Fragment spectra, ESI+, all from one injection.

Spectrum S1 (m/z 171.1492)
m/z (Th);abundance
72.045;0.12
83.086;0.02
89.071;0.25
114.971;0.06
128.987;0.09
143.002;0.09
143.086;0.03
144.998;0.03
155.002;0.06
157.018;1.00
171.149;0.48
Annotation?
Fragment formulas: 89.071 C3H9N2O+, 72.045 C3H6NO+. Best ion formula, uncertain: C9H19N2O+. Some main peaks are unassigned, so the spectrum may be mixed. Observed at 5.0 min.

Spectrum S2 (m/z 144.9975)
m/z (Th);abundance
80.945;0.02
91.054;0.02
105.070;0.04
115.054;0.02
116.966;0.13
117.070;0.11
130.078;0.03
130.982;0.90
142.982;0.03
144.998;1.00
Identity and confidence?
Reads as inorganic or metal-containing ion. Observed at 5.1 min.

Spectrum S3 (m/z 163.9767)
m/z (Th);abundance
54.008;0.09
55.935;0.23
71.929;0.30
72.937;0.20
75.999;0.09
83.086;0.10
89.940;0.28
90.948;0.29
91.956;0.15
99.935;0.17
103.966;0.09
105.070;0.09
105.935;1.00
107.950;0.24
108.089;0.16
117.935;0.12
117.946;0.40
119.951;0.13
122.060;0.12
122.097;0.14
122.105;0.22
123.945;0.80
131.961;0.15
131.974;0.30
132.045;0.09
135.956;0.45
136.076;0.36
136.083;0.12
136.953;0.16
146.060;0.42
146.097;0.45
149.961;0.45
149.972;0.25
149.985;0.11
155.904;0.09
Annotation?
Reads as inorganic or metal-containing ion. Observed at 5.1 min.

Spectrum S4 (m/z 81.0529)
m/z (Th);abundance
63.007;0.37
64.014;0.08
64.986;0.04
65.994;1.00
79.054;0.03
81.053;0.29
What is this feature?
Best ion formula, uncertain: C5H6N+. What was isolated is the M+1 isotope of that ion. Observed at 5.1 min.

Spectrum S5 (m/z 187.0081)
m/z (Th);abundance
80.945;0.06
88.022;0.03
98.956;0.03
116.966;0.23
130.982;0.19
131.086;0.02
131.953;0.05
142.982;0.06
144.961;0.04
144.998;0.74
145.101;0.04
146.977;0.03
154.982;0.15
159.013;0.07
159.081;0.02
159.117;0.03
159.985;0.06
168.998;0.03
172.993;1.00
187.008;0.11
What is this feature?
Losses from the precursor: CH4O to 154.982, C2H2O to 144.998. Observed at 5.1 min.

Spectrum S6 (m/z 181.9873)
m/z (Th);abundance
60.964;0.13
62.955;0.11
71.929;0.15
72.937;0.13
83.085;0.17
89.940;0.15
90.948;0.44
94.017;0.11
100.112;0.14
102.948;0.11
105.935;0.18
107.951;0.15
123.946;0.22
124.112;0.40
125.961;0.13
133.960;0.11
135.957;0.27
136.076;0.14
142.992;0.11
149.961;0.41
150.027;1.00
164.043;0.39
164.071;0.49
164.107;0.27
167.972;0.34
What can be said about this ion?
Reads as inorganic or metal-containing ion. Observed at 5.1 min.

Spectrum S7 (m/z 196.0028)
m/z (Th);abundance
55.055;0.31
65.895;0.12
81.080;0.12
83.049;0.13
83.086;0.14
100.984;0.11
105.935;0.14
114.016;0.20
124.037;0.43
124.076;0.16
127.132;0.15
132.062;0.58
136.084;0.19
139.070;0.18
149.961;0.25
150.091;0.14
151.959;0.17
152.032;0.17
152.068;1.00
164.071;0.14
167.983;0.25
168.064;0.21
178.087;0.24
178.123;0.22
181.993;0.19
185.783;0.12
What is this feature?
Probably not a sample metabolite as such: iron adduct ion, FeC4H12O5+. A better scan would help confirm this. Observed at 5.0 min.

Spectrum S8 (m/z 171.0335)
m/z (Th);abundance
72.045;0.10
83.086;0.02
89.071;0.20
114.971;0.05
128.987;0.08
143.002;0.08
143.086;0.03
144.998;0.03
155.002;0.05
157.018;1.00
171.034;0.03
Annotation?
Probably not a sample metabolite as such: calcium adduct ion, CaC7H10NNa+. Observed at 5.1 min.

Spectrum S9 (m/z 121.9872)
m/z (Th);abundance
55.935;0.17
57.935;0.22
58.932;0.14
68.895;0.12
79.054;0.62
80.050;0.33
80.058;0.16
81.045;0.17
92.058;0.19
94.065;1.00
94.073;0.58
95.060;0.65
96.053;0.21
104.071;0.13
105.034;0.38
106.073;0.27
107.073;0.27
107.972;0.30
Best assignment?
Unassigned. Observed at 5.1 min.

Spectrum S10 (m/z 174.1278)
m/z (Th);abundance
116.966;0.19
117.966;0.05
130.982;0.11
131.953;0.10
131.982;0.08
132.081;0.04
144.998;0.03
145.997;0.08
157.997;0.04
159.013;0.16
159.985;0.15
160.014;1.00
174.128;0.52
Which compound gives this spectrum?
Best ion formula, uncertain: C12H16N+. This ion alone may not settle the call. Some main peaks are unassigned, so the spectrum may be mixed. Observed at 5.1 min.

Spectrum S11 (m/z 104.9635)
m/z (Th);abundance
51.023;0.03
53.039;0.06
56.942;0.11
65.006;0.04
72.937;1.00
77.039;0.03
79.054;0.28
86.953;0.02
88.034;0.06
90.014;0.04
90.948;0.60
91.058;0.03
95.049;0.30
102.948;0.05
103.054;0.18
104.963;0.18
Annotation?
Probably not a sample metabolite as such: iron adduct ion, FeCH5O2+. Observed at 5.2 min.

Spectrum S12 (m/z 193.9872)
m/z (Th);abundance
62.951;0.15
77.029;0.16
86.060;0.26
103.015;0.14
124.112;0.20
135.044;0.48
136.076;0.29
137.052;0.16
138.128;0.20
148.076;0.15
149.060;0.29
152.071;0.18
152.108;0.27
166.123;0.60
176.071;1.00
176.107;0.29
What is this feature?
Not annotated. Observed at 5.1 min.

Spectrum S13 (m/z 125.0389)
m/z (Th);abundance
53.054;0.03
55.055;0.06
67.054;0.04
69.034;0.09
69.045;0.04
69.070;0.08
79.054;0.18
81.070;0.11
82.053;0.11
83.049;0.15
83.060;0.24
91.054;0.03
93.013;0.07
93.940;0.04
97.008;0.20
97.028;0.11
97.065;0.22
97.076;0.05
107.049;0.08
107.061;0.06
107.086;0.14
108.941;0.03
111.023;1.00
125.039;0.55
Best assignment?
Losses from the precursor: C2H4 to 97.008. Observed at 5.2 min.

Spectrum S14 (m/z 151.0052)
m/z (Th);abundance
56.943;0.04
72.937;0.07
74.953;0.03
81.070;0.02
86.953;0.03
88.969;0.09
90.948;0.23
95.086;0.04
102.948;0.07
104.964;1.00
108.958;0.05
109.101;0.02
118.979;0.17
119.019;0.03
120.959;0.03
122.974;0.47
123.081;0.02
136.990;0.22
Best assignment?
Reads as inorganic or metal-containing ion. Observed at 5.0 min.

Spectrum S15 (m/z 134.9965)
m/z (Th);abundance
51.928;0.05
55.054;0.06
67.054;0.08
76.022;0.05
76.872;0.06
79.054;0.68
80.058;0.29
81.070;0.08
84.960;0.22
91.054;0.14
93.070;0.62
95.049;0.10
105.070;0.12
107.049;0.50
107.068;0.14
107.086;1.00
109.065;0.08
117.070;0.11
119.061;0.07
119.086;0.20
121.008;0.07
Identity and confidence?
Not annotated. Observed at 5.1 min.

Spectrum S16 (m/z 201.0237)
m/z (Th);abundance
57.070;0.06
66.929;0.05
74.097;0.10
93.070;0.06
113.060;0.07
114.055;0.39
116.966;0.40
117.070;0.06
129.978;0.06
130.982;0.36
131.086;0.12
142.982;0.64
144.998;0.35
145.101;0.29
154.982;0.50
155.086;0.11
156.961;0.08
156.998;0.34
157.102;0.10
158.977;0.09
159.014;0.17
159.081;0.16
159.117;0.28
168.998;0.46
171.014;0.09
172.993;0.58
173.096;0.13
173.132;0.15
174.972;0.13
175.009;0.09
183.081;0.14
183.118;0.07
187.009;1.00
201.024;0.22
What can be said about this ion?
Losses from the precursor: C2H4 to 172.993, CH4O to 168.998, C2H2O to 159.014, C2H6O to 154.982. Small ions: 113.060 C6H9O2+, 93.070 C7H9+. Observed at 5.0 min.

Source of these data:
Acquired on: Q Exactive HF
Preparation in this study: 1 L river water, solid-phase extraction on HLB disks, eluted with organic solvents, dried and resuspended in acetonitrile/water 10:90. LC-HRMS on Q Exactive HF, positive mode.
Setting: river, Luxembourg monitoring
Method: LC-HRMS Q Exactive HF, positive mode
Extract: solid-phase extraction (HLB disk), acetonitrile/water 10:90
Material: river surface water
Dataset: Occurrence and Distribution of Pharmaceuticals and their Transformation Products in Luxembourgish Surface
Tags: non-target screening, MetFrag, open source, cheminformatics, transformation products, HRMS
